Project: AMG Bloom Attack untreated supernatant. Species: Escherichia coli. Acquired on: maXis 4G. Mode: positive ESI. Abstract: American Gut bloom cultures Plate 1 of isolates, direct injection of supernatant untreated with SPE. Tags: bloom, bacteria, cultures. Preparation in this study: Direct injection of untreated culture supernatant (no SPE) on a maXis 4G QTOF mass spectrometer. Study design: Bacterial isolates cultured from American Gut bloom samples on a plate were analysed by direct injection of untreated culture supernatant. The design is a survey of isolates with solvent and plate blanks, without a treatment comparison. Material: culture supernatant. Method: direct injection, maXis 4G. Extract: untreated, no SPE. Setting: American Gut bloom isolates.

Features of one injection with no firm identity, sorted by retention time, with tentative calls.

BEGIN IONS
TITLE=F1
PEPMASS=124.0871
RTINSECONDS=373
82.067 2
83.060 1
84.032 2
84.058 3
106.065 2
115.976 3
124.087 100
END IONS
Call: Best ion formula, uncertain: C6H10N3+.

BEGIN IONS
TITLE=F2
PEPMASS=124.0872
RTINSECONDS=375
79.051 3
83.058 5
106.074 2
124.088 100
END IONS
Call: The ion is C6H10N3+.

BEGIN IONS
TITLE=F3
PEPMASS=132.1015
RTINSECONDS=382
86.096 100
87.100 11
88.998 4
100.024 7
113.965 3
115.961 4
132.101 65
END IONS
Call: Mass differences fit CH2O2 to 86.096. [M+H]+ of C6H13NO2; a weak lead is Leucine, CC(C)CC(N)C(=O)O or something close to it. (p = 0.52).
Chance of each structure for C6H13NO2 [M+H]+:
- Leucine, CC(C)CC(N)C(=O)O (52%)
- Isoleucine, CCC(C)C(N)C(=O)O (7%)
- something else (41%)

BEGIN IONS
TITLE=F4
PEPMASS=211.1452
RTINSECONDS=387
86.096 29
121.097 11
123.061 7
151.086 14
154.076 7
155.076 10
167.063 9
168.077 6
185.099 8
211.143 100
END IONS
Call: Small ions: 121.097 C4H13N2O2+, 86.096 C5H12N+. Formula candidates: C11H19N2O2+ 0.25. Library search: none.

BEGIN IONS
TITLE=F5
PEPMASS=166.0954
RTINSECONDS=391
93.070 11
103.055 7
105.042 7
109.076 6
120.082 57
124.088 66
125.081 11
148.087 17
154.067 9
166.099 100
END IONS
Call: Small ions: 109.076 C6H9N2+, 93.070 C7H9+. No confident formula. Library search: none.

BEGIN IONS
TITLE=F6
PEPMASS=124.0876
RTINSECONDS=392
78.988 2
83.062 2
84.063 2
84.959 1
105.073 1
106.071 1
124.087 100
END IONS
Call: The ion is C6H10N3+. A better scan would help confirm this.

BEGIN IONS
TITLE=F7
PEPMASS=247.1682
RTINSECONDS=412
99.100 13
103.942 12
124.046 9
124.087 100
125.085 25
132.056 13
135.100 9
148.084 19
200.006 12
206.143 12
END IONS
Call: Best ion formula, uncertain: C12H19N6+. A better scan would help confirm this. (p = 0.88)

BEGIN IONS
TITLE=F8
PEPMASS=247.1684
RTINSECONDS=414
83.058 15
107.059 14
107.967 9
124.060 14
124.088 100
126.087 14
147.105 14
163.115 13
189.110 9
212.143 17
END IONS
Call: Best ion formula, uncertain: C12H19N6+. A better scan would help confirm this. (p = 0.86)

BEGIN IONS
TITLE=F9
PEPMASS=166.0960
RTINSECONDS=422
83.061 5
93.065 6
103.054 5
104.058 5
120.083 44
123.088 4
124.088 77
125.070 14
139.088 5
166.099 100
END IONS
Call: Small ions: 83.061 C4H7N2+. No confident formula. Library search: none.

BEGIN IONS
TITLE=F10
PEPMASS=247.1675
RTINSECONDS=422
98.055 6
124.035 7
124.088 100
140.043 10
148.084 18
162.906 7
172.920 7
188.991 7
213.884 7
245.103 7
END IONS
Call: The ion is C12H19N6+. A better scan would help confirm this. (p = 0.97)

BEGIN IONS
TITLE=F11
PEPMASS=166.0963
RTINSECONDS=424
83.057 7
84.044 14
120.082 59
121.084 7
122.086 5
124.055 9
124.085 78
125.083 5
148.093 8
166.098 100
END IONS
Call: Mass differences fit C2H2O to 124.085. Small ions: 120.082 C8H10N+, 84.044 C4H6NO+. No confident formula. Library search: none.

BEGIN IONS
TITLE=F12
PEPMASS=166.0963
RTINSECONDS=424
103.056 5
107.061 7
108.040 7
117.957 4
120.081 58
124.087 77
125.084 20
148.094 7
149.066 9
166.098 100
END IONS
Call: Peaks explained: 124.087 C6H10N3+, 107.061 C6H7N2+. C8H12N3O+; most likely C8H11N3O as [M+H]+. No structure assigned. (p = 0.84)

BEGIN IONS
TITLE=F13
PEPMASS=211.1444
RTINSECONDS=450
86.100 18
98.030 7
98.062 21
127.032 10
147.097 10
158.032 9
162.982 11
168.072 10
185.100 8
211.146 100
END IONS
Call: Best ion formula, uncertain: C11H19N2O2+.

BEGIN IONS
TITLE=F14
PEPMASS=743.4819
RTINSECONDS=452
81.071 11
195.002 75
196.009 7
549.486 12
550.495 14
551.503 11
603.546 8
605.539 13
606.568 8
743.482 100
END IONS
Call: Fragment formulas: 605.539 C35H73O7+, 195.002 C3H9NaO6P+. C38H73NaO10P+; most likely C38H73O10P as [M+Na]+. No structure assigned. (p = 0.75)

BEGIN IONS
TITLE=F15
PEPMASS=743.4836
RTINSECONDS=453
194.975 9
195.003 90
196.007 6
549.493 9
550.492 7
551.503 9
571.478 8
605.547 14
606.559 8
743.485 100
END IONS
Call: C38H73NaO10P+; most likely C38H73O10P as [M+Na]+. No structure assigned. Likely class: Glycerophospholipids. (p = 0.89)

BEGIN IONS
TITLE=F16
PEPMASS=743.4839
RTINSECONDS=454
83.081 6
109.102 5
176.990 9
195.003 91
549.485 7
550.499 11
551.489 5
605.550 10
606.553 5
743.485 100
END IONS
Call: Assigned ions: 195.003 C3H9NaO6P+, 109.102 C8H13+. C38H73NaO10P+; most likely C38H73O10P as [M+Na]+. No structure assigned. Likely class: Glycerophospholipids. (p = 0.89)

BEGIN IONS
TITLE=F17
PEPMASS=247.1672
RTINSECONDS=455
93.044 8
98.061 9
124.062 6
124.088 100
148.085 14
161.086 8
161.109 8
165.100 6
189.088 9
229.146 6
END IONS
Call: Best ion formula, uncertain: C12H19N6+. A better scan would help confirm this. (p = 0.83)

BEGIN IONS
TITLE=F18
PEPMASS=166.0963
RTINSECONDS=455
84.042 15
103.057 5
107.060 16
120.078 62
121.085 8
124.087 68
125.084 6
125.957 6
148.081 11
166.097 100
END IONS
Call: Small ions: 107.060 C6H7N2+. No confident formula. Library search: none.

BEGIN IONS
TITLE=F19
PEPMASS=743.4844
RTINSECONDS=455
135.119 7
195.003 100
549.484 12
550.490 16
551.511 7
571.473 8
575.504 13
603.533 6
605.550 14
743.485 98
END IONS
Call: Fragments: 549.484 C33H66NaO4+, 195.003 C3H9NaO6P+. C38H73NaO10P+; most likely C38H73O10P as [M+Na]+. No structure assigned. (p = 0.99)

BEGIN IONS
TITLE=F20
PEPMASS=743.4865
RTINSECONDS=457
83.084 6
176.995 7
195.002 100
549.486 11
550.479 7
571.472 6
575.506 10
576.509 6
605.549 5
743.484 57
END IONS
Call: The ion is C38H73NaO10P+.

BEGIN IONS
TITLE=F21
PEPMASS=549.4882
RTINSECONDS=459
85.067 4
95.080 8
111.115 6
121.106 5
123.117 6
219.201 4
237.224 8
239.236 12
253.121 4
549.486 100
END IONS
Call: Main product ions: 239.236 C16H31O+, 123.117 C9H15+. Best ion formula, uncertain: C35H65O4+.

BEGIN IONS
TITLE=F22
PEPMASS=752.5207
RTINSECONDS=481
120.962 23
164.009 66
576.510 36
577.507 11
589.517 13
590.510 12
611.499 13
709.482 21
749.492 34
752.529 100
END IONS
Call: Mass differences fit C2H8NO4P to 611.499. No confident formula. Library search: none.

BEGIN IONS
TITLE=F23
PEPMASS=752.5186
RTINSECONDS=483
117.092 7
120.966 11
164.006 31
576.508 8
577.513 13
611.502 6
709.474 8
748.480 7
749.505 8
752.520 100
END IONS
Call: Best ion formula, uncertain: C40H76NNaO8P+. A better scan would help confirm this.

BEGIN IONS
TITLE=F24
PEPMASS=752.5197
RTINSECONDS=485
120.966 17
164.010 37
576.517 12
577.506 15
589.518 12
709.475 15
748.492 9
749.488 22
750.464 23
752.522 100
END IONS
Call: C40H76NNaO8P+; most likely C40H76NO8P as [M+Na]+. No structure assigned.

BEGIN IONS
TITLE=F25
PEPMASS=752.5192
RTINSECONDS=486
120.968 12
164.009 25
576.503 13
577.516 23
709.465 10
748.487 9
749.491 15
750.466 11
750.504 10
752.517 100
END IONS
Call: Fragments: 164.009 C2H8NNaO4P+, 120.968 C2H2O4P+. Best ion formula, uncertain: C40H76NNaO8P+.

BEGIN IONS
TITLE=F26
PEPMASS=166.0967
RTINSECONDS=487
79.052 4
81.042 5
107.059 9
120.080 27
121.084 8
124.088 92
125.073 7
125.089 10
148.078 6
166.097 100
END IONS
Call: C8H12N3O+; most likely C8H11N3O as [M+H]+. No structure assigned. A better scan would help confirm this. (p = 0.88).
Chance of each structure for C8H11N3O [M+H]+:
- N-(2,5-dimethylpyrimidin-4-yl)acetamide, CC(=O)Nc1nc(C)ncc1C (in silico) (7%)
- N-(4,6-dimethylpyrimidin-2-yl)acetamide, CC(=O)Nc1nc(C)cc(C)n1 (3%)
- something else (90%)

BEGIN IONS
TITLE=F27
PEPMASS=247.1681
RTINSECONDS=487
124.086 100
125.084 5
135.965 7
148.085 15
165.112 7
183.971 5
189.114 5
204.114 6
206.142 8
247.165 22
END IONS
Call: Best ion formula, uncertain: C12H19N6+. A better scan would help confirm this. (p = 0.88)

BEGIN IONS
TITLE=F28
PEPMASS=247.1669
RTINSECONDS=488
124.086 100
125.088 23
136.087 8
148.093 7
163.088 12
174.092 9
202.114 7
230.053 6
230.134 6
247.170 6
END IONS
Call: The ion is C12H19N6+. A better scan would help confirm this. (p = 0.97)

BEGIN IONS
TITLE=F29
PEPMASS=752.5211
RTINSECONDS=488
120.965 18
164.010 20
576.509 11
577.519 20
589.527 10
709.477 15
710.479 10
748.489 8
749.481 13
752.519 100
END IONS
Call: Best ion formula, uncertain: C40H76NNaO8P+.

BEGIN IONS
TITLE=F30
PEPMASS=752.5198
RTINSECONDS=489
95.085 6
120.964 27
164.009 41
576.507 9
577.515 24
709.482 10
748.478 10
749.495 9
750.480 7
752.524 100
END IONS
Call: Best ion formula, uncertain: C40H76NNaO8P+.

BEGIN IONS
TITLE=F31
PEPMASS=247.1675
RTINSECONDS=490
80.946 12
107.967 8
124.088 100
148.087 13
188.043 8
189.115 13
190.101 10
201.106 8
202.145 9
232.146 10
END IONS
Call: Best ion formula, uncertain: C12H19N6+. A better scan would help confirm this. (p = 0.90)

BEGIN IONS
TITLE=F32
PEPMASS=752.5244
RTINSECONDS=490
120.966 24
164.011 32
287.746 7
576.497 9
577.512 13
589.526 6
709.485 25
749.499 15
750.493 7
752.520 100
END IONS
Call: Best ion formula, uncertain: C40H76NNaO8P+.

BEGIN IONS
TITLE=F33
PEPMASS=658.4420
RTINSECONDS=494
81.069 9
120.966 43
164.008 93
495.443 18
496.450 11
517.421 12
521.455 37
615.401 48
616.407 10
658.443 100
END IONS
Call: Mass differences fit C2H8NO4P to 517.421. Fragments: 615.401 C31H61NaO8P+, 521.455 C31H62NaO4+, 164.008 C2H8NNaO4P+. C33H66NNaO8P+; most likely C33H66NO8P as [M+Na]+. No structure assigned. Likely class: Glycerophospholipids. (p = 0.99)

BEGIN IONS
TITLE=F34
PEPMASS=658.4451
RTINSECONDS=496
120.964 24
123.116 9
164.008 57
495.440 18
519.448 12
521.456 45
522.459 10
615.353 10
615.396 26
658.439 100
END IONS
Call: Fragment formulas: 615.396 C31H61NaO8P+, 521.456 C31H62NaO4+, 164.008 C2H8NNaO4P+. Likely the lipid PE 28:0 (C33H66NO8P, [M+Na]+). (p = 0.75)
